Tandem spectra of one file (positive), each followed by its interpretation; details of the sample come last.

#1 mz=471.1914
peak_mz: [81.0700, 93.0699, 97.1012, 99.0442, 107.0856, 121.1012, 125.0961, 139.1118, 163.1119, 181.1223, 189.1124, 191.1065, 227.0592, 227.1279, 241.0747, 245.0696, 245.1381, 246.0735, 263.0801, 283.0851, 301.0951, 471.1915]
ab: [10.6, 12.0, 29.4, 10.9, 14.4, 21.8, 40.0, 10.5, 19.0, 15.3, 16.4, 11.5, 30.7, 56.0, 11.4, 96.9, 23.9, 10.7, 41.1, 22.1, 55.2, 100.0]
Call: Fragments with one fitting formula: 121.1012 C9H13+, 107.0856 C8H11+, 97.1012 C7H13+, 93.0699 C7H9+, 81.0700 C6H9+. RT 3.1 min.

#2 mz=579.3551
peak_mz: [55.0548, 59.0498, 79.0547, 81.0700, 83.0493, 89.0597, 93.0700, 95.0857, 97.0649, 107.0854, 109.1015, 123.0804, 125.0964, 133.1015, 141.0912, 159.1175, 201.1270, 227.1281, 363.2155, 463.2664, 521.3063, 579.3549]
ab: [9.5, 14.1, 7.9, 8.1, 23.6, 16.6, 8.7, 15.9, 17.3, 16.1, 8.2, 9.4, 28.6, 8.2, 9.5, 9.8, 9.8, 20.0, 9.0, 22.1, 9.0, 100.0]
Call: Candidate ion formulas, none certain: C32H51O9+ (96% of fragment height). Fragments with one fitting formula: 159.1175 C12H15+, 133.1015 C10H13+, 109.1015 C8H13+, 107.0854 C8H11+, 95.0857 C7H11+, 93.0700 C7H9+, 89.0597 C4H9O2+, 81.0700 C6H9+, 79.0547 C6H7+, 59.0498 C3H7O+, 55.0548 C4H7+. Commonly read as 89.0597 (polyethylene glycol unit), though other structures fit. RT 3.1 min.

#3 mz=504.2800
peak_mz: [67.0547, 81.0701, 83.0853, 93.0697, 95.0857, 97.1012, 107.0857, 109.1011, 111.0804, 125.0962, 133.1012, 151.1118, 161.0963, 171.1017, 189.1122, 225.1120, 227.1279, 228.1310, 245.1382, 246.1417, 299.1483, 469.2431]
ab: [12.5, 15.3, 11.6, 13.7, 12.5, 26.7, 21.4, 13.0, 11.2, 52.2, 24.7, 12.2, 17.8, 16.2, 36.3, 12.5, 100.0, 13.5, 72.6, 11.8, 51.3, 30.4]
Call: Candidate ion formulas, none certain: C24H42NO10+ (96% of fragment height). Mass differences fit H2O + NH3 to 469.2431. Fragments with one fitting formula: 133.1012 C10H13+, 109.1011 C8H13+, 107.0857 C8H11+, 97.1012 C7H13+, 95.0857 C7H11+, 93.0697 C7H9+, 83.0853 C6H11+, 81.0701 C6H9+, 67.0547 C5H7+. RT 3.2 min.

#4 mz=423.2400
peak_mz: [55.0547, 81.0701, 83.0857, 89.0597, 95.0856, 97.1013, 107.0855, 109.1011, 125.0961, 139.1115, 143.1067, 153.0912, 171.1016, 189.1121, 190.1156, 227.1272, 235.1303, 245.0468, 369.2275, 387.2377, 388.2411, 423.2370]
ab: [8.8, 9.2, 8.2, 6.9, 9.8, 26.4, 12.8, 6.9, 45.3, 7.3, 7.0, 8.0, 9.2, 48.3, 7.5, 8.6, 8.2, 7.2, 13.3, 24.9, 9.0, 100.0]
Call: Candidate ion formulas, none certain: C20H39O7S+ (84% of fragment height); C24H31N4O3+ (88% of fragment height); C23H35O7+ (84% of fragment height). Fragments with one fitting formula: 109.1011 C8H13+, 107.0855 C8H11+, 97.1013 C7H13+, 95.0856 C7H11+, 89.0597 C4H9O2+, 83.0857 C6H11+, 81.0701 C6H9+, 55.0547 C4H7+. RT 3.1 min.

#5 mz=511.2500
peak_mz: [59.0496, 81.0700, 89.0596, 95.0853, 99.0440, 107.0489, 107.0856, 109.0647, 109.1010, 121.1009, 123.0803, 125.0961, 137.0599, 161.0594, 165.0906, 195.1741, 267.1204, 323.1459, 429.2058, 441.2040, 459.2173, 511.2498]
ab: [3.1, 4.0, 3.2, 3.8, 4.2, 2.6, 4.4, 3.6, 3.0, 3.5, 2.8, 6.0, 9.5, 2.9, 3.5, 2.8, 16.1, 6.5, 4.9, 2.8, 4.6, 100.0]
label: ["C3H7O+", "C6H9+", "C4H9O2+", "C7H11+", "C5H7O2+", "C7H7O+", "C8H11+", "C7H9O+", "C8H13+", "C9H13+", "C8H11O+", "C8H13O+", "C8H9O2+", "C10H9O2+", "C10H13O2+", "C13H23O+", "C12H20NaO5+", "C15H24NaO6+ (loss of C9H16O4)", null, null, "C20H36NaO10+ (loss of C4H4)", "C24H40NaO10+ precursor"]
Call: Ion formula probably C24H40NaO10+. This scan alone may not settle the call. Confidence 0.84. RT 3.1 min.

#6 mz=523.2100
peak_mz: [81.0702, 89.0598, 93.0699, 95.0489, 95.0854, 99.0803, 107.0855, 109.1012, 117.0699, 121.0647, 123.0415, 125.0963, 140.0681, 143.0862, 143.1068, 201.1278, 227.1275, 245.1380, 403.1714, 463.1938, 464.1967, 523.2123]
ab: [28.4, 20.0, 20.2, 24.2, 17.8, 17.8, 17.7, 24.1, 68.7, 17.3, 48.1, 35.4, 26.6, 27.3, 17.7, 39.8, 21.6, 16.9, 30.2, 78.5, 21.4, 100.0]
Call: Fragments with one fitting formula: 143.0862 C11H11+, 117.0699 C9H9+, 109.1012 C8H13+, 107.0855 C8H11+, 95.0854 C7H11+, 93.0699 C7H9+, 89.0598 C4H9O2+, 81.0702 C6H9+. Commonly read as 89.0598 (polyethylene glycol unit), though other structures fit. RT 3.2 min.

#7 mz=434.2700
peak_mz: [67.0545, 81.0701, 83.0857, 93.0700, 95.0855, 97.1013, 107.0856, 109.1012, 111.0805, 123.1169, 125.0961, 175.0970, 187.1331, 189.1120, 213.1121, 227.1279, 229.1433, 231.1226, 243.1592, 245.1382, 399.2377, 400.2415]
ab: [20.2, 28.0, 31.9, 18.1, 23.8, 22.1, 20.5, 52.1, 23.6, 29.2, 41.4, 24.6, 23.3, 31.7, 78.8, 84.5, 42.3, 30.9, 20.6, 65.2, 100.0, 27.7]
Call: Fragments with one fitting formula: 123.1169 C9H15+, 109.1012 C8H13+, 107.0856 C8H11+, 97.1013 C7H13+, 95.0855 C7H11+, 93.0700 C7H9+, 83.0857 C6H11+, 81.0701 C6H9+, 67.0545 C5H7+. RT 3.2 min.

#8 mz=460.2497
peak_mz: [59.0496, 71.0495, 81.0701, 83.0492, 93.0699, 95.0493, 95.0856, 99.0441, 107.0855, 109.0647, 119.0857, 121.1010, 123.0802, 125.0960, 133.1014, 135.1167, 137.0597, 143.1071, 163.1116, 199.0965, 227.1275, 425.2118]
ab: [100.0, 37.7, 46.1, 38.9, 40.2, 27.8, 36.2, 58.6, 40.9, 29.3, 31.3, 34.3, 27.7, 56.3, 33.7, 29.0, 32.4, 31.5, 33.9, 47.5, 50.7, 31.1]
label: ["C3H7O+", "C4H7O+", "C6H9+", "C5H7O+", "C7H9+", "C6H7O+", "C7H11+", "C5H7O2+", "C8H11+", "C7H9O+", "C9H11+", "C9H13+", "C8H11O+", "C8H13O+", "C10H13+", "C10H15+", "C8H9O2+", "C8H15O2+", "C11H15O+", "C10H15O4+", "C12H19O4+", null]
Call: Ion formula probably C22H38NO9+. Confidence 0.78. RT 3.1 min.

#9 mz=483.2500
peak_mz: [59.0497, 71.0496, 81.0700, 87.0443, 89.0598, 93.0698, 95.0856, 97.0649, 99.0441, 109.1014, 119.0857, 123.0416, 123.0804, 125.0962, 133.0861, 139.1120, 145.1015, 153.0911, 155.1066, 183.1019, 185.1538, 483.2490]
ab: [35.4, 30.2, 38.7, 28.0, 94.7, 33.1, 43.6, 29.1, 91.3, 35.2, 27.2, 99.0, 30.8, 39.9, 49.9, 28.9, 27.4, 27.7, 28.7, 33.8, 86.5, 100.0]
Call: Fragments with one fitting formula: 145.1015 C11H13+, 119.0857 C9H11+, 109.1014 C8H13+, 95.0856 C7H11+, 93.0698 C7H9+, 89.0598 C4H9O2+, 87.0443 C4H7O2+, 81.0700 C6H9+, 59.0497 C3H7O+. Commonly read as 89.0598 (polyethylene glycol unit), though other structures fit. RT 3.2 min.

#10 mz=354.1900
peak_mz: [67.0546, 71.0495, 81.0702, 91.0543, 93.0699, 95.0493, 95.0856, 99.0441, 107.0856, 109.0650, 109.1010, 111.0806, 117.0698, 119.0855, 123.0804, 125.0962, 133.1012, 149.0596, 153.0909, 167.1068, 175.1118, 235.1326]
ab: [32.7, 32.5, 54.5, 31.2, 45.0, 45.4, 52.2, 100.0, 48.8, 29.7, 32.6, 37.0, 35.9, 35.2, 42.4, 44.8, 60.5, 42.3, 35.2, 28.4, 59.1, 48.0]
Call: Candidate ion formulas, none certain: C18H28NO6+ (100% of fragment height). Under C18H28NO6+: fragments: 235.1326 C14H19O3+, 175.1118 C12H15O+, 167.1068 C10H15O2+, 153.0909 C9H13O2+, 149.0596 C9H9O2+, 133.1012 C10H13+, 125.0962 C8H13O+, 123.0804 C8H11O+, 119.0855 C9H11+, 117.0698 C9H9+, 111.0806 C7H11O+, 109.1010 C8H13+, 109.0650 C7H9O+, 107.0856 C8H11+, 99.0441 C5H7O2+, 95.0856 C7H11+, 95.0493 C6H7O+, 93.0699 C7H9+, 91.0543 C7H7+, 81.0702 C6H9+, 71.0495 C4H7O+, 67.0546 C5H7+. RT 3.1 min.

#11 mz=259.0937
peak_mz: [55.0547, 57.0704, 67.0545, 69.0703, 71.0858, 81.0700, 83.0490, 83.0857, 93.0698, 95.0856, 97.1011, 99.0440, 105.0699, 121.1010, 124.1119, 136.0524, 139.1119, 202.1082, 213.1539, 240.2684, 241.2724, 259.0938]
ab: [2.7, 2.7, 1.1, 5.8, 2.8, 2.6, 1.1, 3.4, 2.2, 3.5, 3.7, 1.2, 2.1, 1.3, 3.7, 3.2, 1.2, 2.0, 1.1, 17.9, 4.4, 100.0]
label: ["C4H7+", "C4H9+", "C5H7+ (loss of C8H9NaO4)", "C5H9+ (loss of C8H7NaO4)", "C5H11+ (loss of C8H5NaO4)", "C6H9+ (loss of C7H7NaO4)", "C5H7O+ (loss of C8H9NaO3)", "C6H11+ (loss of C7H5NaO4)", "C7H9+ (loss of C6H7NaO4)", "C7H11+ (loss of C6H5NaO4)", "C7H13+ (loss of C6H3NaO4)", "C5H7O2+ (loss of C8H9NaO2)", "C8H9+ (loss of C5H7NaO4)", "C9H13+ (loss of C4H3NaO4)", null, "C8H8O2+•", "C9H15O+ (loss of C4HNaO3)", null, null, null, null, "C13H16NaO4+ precursor"]
Call: Likely formula C13H16O4 ([M+Na]+, ion C13H16NaO4+). Confidence 0.83. RT 3.2 min.

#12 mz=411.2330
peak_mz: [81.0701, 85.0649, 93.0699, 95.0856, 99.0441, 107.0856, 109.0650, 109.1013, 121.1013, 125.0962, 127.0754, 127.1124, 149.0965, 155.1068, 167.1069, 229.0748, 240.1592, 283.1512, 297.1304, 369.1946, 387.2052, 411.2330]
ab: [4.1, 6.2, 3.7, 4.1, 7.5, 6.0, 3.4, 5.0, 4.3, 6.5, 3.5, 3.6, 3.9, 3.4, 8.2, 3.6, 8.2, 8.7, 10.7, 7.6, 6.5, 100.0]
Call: Candidate ion formulas, none certain: C17H35N2O9+ (79% of fragment height). Fragments with one fitting formula: 121.1013 C9H13+, 109.1013 C8H13+, 107.0856 C8H11+, 95.0856 C7H11+, 93.0699 C7H9+, 81.0701 C6H9+. RT 3.2 min.

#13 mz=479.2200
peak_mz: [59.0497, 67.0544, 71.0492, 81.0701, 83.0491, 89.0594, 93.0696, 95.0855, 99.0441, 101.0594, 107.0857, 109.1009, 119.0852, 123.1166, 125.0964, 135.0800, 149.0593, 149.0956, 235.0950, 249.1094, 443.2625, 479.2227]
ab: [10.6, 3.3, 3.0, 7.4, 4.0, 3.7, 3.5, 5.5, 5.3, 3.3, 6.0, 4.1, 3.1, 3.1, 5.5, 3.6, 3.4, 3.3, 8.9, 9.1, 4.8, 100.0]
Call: Fragments with one fitting formula: 123.1166 C9H15+, 119.0852 C9H11+, 109.1009 C8H13+, 107.0857 C8H11+, 95.0855 C7H11+, 93.0696 C7H9+, 89.0594 C4H9O2+, 81.0701 C6H9+, 67.0544 C5H7+, 59.0497 C3H7O+. Commonly read as 89.0594 (polyethylene glycol unit), though other structures fit. RT 3.2 min.

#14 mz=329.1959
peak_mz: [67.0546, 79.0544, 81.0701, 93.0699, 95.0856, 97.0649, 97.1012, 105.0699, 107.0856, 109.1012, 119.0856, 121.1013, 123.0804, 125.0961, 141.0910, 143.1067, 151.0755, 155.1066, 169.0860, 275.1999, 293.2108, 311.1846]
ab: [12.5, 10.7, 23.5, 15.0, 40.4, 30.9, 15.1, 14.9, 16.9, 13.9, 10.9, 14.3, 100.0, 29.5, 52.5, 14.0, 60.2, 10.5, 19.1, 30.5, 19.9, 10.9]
label: ["C5H7+", "C6H7+", "C6H9+", "C7H9+", "C7H11+", "C6H9O+", "C7H13+", "C8H9+", "C8H11+", "C8H13+", "C9H11+", "C9H13+", "C8H11O+", "C8H13O+", "C8H13O2+ (loss of C9H16O4)", "C8H15O2+ (loss of C9H14O4)", "C9H11O2+ (loss of C8H18O4)", "C9H15O2+ (loss of C8H14O4)", "C9H13O3+ (loss of C8H16O3)", null, null, "C17H27O5+ (loss of H2O)"]
Call: Likely formula C17H28O6 ([M+H]+, ion C17H29O6+). Confidence 0.80. RT 3.1 min.

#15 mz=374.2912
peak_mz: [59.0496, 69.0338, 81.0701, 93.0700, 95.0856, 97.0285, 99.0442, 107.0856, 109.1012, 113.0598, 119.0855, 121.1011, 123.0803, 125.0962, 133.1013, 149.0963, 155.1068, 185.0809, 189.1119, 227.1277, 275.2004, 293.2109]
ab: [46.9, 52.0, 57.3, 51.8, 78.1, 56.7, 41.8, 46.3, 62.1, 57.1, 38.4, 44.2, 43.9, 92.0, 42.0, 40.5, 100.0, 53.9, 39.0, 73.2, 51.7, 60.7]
label: ["C3H7O+", "C4H5O+", "C6H9+", "C7H9+", "C7H11+", "C5H5O2+", "C5H7O2+", "C8H11+", "C8H13+", "C6H9O2+", "C9H11+", "C9H13+", "C8H11O+", "C8H13O+", "C10H13+", "C10H13O+", "C9H15O2+", "C9H13O4+ (loss of C11H27NO)", "C9H17O4+ (loss of C11H23NO)", null, "C18H27O2+ (loss of C2H13NO3)", "C18H29O3+ (loss of C2H11NO2)"]
Call: Ion formula probably C20H40NO5+. Confidence 0.56. RT 3.1 min.

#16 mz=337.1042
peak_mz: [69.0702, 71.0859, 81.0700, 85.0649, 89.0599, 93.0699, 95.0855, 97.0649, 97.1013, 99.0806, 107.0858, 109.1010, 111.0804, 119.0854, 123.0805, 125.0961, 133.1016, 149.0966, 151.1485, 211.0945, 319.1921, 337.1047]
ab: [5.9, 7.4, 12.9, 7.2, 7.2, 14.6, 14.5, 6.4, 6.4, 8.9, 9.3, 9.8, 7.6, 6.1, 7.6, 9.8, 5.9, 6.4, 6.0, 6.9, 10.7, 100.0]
label: ["C5H9+", "C5H11+", "C6H9+", "C5H9O+", "C4H9O2+", "C7H9+", "C7H11+", "C6H9O+", "C7H13+", "C6H11O+", "C8H11+", "C8H13+", "C7H11O+", "C9H11+", "C8H11O+", "C8H13O+", "C10H13+", "C10H13O+ (loss of C5H9KO5)", "C11H19+ (loss of C4H3KO6)", null, null, "C15H22KO6+ precursor"]
Call: Ion formula probably C15H22KO6+. Confidence 0.57. RT 3.2 min.

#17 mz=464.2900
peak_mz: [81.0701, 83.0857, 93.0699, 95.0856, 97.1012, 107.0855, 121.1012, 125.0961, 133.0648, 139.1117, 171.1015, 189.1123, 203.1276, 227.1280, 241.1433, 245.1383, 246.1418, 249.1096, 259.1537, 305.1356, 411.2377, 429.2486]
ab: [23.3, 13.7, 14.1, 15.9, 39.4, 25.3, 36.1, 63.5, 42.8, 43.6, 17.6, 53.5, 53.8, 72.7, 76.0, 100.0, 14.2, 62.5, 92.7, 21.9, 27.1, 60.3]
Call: Fragments with one fitting formula: 121.1012 C9H13+, 107.0855 C8H11+, 97.1012 C7H13+, 95.0856 C7H11+, 93.0699 C7H9+, 83.0857 C6H11+, 81.0701 C6H9+. RT 3.2 min.

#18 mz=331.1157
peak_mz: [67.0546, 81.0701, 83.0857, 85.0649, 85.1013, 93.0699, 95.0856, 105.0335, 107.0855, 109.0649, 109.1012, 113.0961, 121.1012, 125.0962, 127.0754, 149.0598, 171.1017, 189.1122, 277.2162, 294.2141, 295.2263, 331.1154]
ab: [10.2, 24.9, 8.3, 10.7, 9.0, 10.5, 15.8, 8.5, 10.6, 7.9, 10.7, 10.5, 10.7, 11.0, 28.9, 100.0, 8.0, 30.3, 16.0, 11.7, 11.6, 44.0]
label: ["C5H7+", "C6H9+", "C6H11+", "C5H9O+", "C6H13+", "C7H9+", "C7H11+", "C7H5O+", "C8H11+", "C7H9O+", "C8H13+", "C7H13O+", "C9H13+", "C8H13O+", "C7H11O2+", "C9H9O2+ (loss of C9H10O4)", null, null, null, null, null, "C18H19O6+ precursor"]
Call: Ion formula probably C18H19O6+. This scan alone may not settle the call. Confidence 0.67. RT 3.1 min.

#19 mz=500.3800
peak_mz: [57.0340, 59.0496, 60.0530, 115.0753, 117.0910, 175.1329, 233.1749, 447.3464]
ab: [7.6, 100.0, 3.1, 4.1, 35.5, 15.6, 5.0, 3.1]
label: ["C3H5O+", "C3H7O+", null, "C6H11O2+", "C6H13O2+", "C9H19O3+", "C12H25O4+", null]
Call: [M+NH4]+ of C24H50O9, probably PPG (8), CC(O)COC(C)COC(C)COC(C)COC(C)COC(C)COC(C)COC(C)CO. Likely class: Organooxygen compounds. Confidence 0.72. RT 3.1 min.
Possible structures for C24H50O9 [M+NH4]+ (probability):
72% PPG (8), CC(O)COC(C)COC(C)COC(C)COC(C)COC(C)COC(C)COC(C)CO
6% CC(O)COC(C)COC(C)COC(C)COCC(C)OCC(C)OCC(C)OCC(C)O
22% not listed

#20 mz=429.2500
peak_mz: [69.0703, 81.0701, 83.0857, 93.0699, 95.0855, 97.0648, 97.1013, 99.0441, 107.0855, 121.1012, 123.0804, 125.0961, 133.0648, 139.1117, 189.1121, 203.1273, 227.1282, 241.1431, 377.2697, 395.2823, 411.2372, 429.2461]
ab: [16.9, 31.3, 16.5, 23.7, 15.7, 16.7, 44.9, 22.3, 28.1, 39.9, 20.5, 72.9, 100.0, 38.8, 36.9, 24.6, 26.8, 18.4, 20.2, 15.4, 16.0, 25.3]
label: ["C5H9+", "C6H9+", "C6H11+", "C7H9+", "C7H11+", "C6H9O+", "C7H13+", "C5H7O2+", "C8H11+", "C9H13+", "C8H11O+", "C8H13O+", "C9H9O+", "C9H15O+", "C9H17O4+", "C10H19O4+", "C12H19O4+", "C13H21O4+ (loss of C9H16O4)", null, null, "C22H35O7+ (loss of H2O)", "C22H37O8+ precursor"]
Call: Composition C22H37O8+; not identified further. This scan alone may not settle the call. Confidence 0.92. RT 3.2 min.

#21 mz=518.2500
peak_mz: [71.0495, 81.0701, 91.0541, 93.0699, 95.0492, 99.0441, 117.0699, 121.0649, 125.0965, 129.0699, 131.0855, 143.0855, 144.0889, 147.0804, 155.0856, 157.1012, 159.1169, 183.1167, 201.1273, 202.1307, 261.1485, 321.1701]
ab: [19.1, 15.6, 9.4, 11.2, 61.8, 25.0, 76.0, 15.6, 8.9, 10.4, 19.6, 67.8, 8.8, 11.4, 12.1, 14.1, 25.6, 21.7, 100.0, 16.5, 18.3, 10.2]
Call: Fragments with one fitting formula: 159.1169 C12H15+, 157.1012 C12H13+, 155.0856 C12H11+, 143.0855 C11H11+, 131.0855 C10H11+, 129.0699 C10H9+, 117.0699 C9H9+, 93.0699 C7H9+, 91.0541 C7H7+, 81.0701 C6H9+. RT 3.2 min.

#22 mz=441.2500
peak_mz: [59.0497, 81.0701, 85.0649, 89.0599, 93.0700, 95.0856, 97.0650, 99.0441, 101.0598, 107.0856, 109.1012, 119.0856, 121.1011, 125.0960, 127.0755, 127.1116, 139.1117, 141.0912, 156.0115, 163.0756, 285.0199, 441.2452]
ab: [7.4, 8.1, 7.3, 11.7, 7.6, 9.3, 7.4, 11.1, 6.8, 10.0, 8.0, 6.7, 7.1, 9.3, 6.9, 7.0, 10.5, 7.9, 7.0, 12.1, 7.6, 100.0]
label: ["C3H7O+", "C6H9+", "C5H9O+", "C4H9O2+", "C7H9+", "C7H11+", "C6H9O+", "C5H7O2+", "C5H9O2+", "C8H11+", "C8H13+", "C9H11+", "C9H13+", "C8H13O+", "C7H11O2+", "C8H15O+", "C9H15O+", "C8H13O2+", null, "C10H11O2+", null, "C23H37O8+ precursor"]
Call: Ion formula probably C23H37O8+. Possibly formed in the source. Confidence 0.54. RT 3.2 min.

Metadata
Organism or sample type: Homo sapiens
Acquired on: Q Exactive
Extract: ethanol-water (9:1)
Material: oral cavity swab
Method: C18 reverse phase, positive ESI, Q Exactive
Time: day 3
